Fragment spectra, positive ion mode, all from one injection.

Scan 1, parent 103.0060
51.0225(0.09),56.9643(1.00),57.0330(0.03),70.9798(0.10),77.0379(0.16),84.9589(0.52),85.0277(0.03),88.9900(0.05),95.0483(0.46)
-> Reads as inorganic or metal-containing ion. (p = 0.80). RT = 6.5 min

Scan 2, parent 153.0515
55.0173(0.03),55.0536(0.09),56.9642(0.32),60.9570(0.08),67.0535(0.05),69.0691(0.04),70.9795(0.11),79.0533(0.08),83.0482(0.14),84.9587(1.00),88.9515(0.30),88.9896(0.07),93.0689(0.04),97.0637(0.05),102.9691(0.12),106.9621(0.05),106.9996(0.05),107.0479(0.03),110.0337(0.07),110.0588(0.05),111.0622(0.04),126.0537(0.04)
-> Ion formula probably C6H10NaO3+. Much of the strong signal is not assigned to this ion. RT = 6.5 min

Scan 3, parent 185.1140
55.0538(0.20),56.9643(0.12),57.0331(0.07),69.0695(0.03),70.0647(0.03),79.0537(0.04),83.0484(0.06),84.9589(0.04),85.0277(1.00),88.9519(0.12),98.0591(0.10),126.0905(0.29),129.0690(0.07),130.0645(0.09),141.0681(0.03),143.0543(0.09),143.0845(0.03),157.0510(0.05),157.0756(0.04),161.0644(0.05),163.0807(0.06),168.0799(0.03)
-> Fragments with one fitting formula: 126.0905 C7H12NO+. RT = 6.5 min

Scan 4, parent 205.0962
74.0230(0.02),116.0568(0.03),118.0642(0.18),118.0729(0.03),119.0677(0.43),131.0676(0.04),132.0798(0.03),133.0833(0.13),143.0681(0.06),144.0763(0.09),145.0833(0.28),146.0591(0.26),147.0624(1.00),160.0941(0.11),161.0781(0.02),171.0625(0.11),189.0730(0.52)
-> The ion is C11H13N2O2+. Much of the strong signal is not assigned to this ion. RT = 6.5 min

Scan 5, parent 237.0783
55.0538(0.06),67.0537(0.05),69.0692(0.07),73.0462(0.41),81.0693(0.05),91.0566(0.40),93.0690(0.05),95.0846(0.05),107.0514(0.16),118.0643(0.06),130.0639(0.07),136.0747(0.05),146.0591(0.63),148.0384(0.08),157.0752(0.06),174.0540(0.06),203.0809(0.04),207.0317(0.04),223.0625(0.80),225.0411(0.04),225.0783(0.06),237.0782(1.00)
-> Probably not a sample metabolite as such: calcium adduct ion, CaC6H18N4OCl+. (p = 0.84). RT = 6.5 min

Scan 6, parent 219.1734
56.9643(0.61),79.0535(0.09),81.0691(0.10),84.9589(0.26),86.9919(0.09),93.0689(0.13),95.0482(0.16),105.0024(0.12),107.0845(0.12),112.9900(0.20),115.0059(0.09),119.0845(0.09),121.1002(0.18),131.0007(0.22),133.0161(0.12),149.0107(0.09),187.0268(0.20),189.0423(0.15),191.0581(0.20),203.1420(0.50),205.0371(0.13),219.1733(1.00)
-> Ion formula probably C15H23O+. Much of the strong signal is not assigned to this ion. RT = 6.5 min

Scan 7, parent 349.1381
85.0277(0.36) C4H5O2+,130.0641(0.46) C9H8N+,131.0329(0.12) C5H7O4+,132.0800(0.20) C9H10N+,144.0798(0.61) C10H10N+,146.0591(0.80) C9H8NO+,156.0798(0.80) C11H10N+,168.0795(0.37) C12H10N+,170.0591(0.24) C11H8NO+,182.0592(0.14) C12H8NO+,183.0907(0.24) C12H11N2+,184.0758(0.12),188.0695(1.00) C11H10NO2+,202.0853(0.30) C12H12NO2+,229.0958(0.72) C13H13N2O2+,230.0797(0.25) C13H12NO3+,240.1017(0.12),258.1115(0.34) C15H16NO3+ loss of C2H5NO3,276.1221(0.28),314.1013(0.11),332.1117(0.62),349.1378(0.14) precursor
-> Ion C17H21N2O6+, likely [M+H]+ of C17H20N2O6; structure open. (p = 0.84). RT = 6.5 min

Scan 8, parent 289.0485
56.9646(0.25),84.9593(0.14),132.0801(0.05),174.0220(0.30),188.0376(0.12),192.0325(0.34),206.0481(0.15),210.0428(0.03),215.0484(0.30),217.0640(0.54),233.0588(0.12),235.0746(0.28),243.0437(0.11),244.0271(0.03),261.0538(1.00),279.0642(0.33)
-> Losses from the precursor: CO to 261.0538, C2H2O3 to 215.0484. RT = 6.5 min

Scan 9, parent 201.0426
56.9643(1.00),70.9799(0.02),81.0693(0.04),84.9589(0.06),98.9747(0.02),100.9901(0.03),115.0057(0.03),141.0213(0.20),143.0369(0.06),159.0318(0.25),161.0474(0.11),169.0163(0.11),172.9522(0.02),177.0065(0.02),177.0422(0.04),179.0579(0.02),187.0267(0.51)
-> Probably not a sample metabolite as such: calcium adduct ion, CaC7H13O4+. (p = 0.81). RT = 6.5 min

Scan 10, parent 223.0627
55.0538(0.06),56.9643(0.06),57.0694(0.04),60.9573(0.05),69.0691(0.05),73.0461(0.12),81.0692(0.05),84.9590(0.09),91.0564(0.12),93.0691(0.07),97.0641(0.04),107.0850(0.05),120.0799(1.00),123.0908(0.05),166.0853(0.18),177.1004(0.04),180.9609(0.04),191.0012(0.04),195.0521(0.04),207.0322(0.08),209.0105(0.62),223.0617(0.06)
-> Fragments with one fitting formula: 123.0908 C7H11N2+, 120.0799 C8H10N+, 107.0850 C8H11+, 93.0691 C7H9+, 81.0692 C6H9+, 55.0538 C4H7+. Commonly read as 120.0799 (phenylalanine immonium), though other structures fit. RT = 6.5 min

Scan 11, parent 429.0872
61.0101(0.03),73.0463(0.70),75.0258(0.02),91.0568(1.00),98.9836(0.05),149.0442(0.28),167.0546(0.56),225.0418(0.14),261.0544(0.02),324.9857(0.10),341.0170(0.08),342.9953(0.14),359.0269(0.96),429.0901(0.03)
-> Reads as siloxane background ion. (p = 0.95). RT = 6.5 min

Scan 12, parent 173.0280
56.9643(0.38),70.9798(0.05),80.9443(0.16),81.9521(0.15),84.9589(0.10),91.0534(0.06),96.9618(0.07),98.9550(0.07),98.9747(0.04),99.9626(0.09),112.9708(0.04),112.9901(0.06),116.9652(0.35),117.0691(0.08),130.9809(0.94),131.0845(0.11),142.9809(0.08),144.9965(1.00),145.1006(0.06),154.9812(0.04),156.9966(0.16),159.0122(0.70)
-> Reads as inorganic or metal-containing ion. A better scan would help confirm this. (p = 0.78). RT = 6.5 min

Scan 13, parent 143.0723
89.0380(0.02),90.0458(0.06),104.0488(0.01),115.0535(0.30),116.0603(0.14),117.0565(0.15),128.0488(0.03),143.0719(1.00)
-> Losses from the precursor: HCN to 116.0603. Fragments with one fitting formula: 128.0488 C9H6N+, 115.0535 C9H7+, 89.0380 C7H5+. RT = 6.5 min

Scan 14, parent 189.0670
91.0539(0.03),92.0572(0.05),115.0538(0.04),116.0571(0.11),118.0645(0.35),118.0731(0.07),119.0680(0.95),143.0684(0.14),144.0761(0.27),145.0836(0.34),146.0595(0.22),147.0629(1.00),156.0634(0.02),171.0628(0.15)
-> Fragments with one fitting formula: 118.0645 C8H8N+. RT = 6.5 min

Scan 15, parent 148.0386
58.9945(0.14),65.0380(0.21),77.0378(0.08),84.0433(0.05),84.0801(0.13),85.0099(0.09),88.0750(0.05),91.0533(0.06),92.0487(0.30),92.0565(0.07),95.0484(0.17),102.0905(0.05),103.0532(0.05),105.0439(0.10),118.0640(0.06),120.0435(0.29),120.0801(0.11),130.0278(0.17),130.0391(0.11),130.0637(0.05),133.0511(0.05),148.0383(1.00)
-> Ion C8H6NO2+, likely [M+H]+ of C8H5NO2; structure open. RT = 6.5 min

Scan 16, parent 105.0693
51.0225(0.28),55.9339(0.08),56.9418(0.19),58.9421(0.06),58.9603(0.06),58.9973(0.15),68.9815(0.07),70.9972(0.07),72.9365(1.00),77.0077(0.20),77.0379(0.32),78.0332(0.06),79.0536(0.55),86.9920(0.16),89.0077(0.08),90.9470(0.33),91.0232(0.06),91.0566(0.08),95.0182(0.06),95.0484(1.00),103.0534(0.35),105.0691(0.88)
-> Ion formula probably C8H9+. RT = 6.5 min

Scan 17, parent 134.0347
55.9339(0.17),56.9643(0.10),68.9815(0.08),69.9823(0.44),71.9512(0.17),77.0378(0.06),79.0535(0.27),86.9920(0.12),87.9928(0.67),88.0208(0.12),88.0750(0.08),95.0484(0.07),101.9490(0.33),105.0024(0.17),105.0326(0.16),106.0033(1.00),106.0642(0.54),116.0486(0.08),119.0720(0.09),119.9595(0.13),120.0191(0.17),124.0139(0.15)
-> Losses from the precursor: C2H4 to 106.0033, C2H6O to 87.9928. Fragments with one fitting formula: 95.0484 C6H7O+, 79.0535 C6H7+, 77.0378 C6H5+. RT = 6.5 min

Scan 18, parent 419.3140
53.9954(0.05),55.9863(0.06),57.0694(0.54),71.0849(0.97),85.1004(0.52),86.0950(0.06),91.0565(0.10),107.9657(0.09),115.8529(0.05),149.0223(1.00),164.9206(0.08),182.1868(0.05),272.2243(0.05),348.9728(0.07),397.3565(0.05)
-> Candidate ion formulas, none certain: C26H43O4+ 0.79. The first would be C26H42O4 as [M+H]+. If C26H43O4+: fragments: 149.0223 C8H5O3+, 85.1004 C6H13+, 71.0849 C5H11+, 57.0694 C4H9+. RT = 6.5 min

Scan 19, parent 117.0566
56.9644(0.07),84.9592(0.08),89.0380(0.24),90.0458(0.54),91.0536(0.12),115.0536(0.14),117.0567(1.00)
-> Losses from the precursor: HCN to 90.0458. Fragments with one fitting formula: 89.0380 C7H5+. RT = 6.5 min

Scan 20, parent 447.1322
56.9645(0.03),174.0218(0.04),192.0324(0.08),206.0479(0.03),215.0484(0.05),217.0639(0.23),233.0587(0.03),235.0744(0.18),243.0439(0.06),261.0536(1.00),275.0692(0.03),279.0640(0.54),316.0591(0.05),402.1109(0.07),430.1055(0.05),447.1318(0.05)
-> Candidate ion formulas, none certain: C22H25Cl2N4O2+ 0.34. RT = 6.5 min

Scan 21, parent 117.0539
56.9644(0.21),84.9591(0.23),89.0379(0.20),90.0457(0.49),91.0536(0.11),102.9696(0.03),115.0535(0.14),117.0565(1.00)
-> Unknown. RT = 6.5 min

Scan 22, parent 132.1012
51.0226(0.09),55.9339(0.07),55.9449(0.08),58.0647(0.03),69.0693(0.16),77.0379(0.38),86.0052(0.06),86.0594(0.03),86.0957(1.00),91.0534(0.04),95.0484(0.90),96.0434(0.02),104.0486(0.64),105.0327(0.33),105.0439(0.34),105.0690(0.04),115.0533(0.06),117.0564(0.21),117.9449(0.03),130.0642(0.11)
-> Ion C6H14NO2+, likely [M+H]+ of C6H13NO2; structure open. RT = 6.5 min

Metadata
Organism or sample type: Homo sapiens
Instrument: Orbitrap Fusion Lumos
Group: suite 2 material A
Material: plasma (NIST RM 8231 suite)
Extract: cold ethanol protein precipitation
Method: C18 HSS T3, positive mode
Project: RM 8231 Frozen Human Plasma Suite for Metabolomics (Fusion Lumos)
